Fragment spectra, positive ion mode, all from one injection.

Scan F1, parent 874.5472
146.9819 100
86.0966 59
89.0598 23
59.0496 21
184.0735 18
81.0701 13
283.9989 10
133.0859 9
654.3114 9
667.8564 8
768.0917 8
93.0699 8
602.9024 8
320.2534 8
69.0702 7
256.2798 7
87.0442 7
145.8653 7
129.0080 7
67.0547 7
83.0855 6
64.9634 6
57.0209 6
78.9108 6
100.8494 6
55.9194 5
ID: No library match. Formula: undetermined. Small ions: 133.0859 C6H13O3+, 93.0699 C7H9+, 89.0598 C4H9O2+, 87.0442 C4H7O2+, 86.0966 C5H12N+, 83.0855 C6H11+, 81.0701 C6H9+, 69.0702 C5H9+, 67.0547 C5H7+, 59.0496 C3H7O+. Commonly read as 89.0598 (polyethylene glycol unit), though other structures fit. Observed at 7.0 min.

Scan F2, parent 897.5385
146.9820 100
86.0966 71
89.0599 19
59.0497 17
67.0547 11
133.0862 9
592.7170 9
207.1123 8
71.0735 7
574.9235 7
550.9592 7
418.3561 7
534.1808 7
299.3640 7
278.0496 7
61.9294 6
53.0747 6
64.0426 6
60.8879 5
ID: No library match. Formula: undetermined. Small ions: 133.0862 C6H13O3+, 89.0599 C4H9O2+, 86.0966 C5H12N+, 67.0547 C5H7+, 59.0497 C3H7O+. Commonly read as 89.0599 (polyethylene glycol unit), 86.0966 (leucine or isoleucine immonium), though other structures fit. Observed at 6.8 min.

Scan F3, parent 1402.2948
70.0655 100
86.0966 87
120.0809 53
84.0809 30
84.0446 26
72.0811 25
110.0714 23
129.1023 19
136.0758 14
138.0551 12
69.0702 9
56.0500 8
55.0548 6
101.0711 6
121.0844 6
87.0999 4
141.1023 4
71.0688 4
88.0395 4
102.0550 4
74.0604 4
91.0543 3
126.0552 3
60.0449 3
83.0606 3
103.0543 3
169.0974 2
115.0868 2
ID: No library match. Formula: undetermined. Small ions: 138.0551 C7H8NO2+, 136.0758 C8H10NO+, 129.1023 C6H13N2O+, 120.0809 C8H10N+, 110.0714 C5H8N3+, 101.0711 C4H9N2O+, 86.0966 C5H12N+, 84.0809 C5H10N+, 84.0446 C4H6NO+, 72.0811 C4H10N+, 70.0655 C4H8N+, 69.0702 C5H9+, 56.0500 C3H6N+, 55.0548 C4H7+. Commonly read as 120.0809 (phenylalanine immonium), 110.0714 (histidine immonium), 86.0966 (leucine or isoleucine immonium), though other structures fit. Observed at 3.9 min.

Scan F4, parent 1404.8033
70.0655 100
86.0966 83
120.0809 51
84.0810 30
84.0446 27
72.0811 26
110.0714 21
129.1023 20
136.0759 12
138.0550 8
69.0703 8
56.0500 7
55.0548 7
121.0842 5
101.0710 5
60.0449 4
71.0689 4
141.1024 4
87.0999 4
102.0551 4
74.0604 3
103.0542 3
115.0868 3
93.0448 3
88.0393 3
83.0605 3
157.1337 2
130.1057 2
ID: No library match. Formula: undetermined. Small ions: 138.0550 C7H8NO2+, 136.0759 C8H10NO+, 129.1023 C6H13N2O+, 120.0809 C8H10N+, 110.0714 C5H8N3+, 86.0966 C5H12N+, 84.0810 C5H10N+, 84.0446 C4H6NO+, 72.0811 C4H10N+, 70.0655 C4H8N+, 69.0703 C5H9+, 56.0500 C3H6N+, 55.0548 C4H7+. Commonly read as 120.0809 (phenylalanine immonium), 110.0714 (histidine immonium), 86.0966 (leucine or isoleucine immonium), though other structures fit. Observed at 3.8 min.

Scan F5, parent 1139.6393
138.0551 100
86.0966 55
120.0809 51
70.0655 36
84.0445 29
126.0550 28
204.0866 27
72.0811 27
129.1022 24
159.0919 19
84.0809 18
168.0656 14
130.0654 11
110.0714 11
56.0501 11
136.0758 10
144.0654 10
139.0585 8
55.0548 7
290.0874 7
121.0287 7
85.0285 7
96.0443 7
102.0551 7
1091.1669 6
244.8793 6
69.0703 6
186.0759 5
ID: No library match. Formula: undetermined. Small ions: 168.0656 C8H10NO3+, 159.0919 C10H11N2+, 144.0654 C6H10NO3+, 138.0551 C7H8NO2+, 136.0758 C8H10NO+, 130.0654 C9H8N+, 129.1022 C6H13N2O+, 126.0550 C6H8NO2+, 120.0809 C8H10N+, 110.0714 C5H8N3+, 102.0551 C4H8NO2+, 96.0443 C5H6NO+, 86.0966 C5H12N+, 85.0285 C4H5O2+, 84.0809 C5H10N+, 84.0445 C4H6NO+, 72.0811 C4H10N+, 70.0655 C4H8N+, 69.0703 C5H9+, 56.0501 C3H6N+, 55.0548 C4H7+. Commonly read as 159.0919 (tryptophan immonium), 120.0809 (phenylalanine immonium), 86.0966 (leucine or isoleucine immonium), though other structures fit. Observed at 4.4 min.

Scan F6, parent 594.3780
184.0735 100 C5H15NO4P+
86.0966 15 C5H12N+
89.0599 12 C4H9O2+
59.0497 8 C3H7O+
125.0000 5 C2H6O4P+
185.0770 4
103.0754 3
57.0704 3
145.1227 3
101.0963 3
104.1071 2
60.0813 2
ID: Probably PC 21:1;O, C29H56NO9P, as [M+H]+. Observed at 5.4 min.

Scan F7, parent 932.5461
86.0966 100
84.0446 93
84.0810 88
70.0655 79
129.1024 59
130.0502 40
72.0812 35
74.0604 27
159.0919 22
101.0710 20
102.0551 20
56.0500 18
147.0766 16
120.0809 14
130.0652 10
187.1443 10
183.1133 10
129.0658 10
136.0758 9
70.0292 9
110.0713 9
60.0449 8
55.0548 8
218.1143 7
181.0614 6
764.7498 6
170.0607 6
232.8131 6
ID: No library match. Formula: undetermined. Small ions: 159.0919 C10H11N2+, 147.0766 C5H11N2O3+, 136.0758 C8H10NO+, 130.0652 C9H8N+, 130.0502 C5H8NO3+, 129.1024 C6H13N2O+, 129.0658 C5H9N2O2+, 120.0809 C8H10N+, 110.0713 C5H8N3+, 102.0551 C4H8NO2+, 101.0710 C4H9N2O+, 86.0966 C5H12N+, 84.0810 C5H10N+, 84.0446 C4H6NO+, 74.0604 C3H8NO+, 72.0812 C4H10N+, 70.0655 C4H8N+, 70.0292 C3H4NO+, 60.0449 C2H6NO+, 56.0500 C3H6N+, 55.0548 C4H7+. Commonly read as 159.0919 (tryptophan immonium), 86.0966 (leucine or isoleucine immonium), 84.0810 (lysine or pipecolate immonium), though other structures fit. Observed at 5.0 min.

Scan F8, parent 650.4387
184.0736 100 C5H15NO4P+
89.0598 13
86.0966 10 C5H12N+
59.0497 6 C3H7O+
87.0443 4 C4H7O2+
125.0000 4 C2H6O4P+
147.1022 3
73.0651 3
185.0769 3
192.9208 3
603.0090 3
566.7348 2
588.8198 2
399.1327 2
108.1423 2
289.0508 2
59.0887 2
229.1030 2
ID: Tentatively the lipid PC 25:1;O (C33H64NO9P, [M+H]+). Observed at 6.0 min.

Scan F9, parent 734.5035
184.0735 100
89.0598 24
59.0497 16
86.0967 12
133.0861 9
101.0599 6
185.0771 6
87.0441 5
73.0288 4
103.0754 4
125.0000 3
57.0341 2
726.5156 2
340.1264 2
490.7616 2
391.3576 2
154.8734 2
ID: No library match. Formula: undetermined. Small ions: 133.0861 C6H13O3+, 101.0599 C5H9O2+, 89.0598 C4H9O2+, 87.0441 C4H7O2+, 86.0967 C5H12N+, 59.0497 C3H7O+. Commonly read as 89.0598 (polyethylene glycol unit), though other structures fit. Observed at 6.5 min.

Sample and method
Organism or sample type: Mus musculus
Acquired on: Q Exactive
Method: C18 positive mode DDA Q Exactive
Material: serum
Dataset: Maternal Infant Mouse Antibiotics
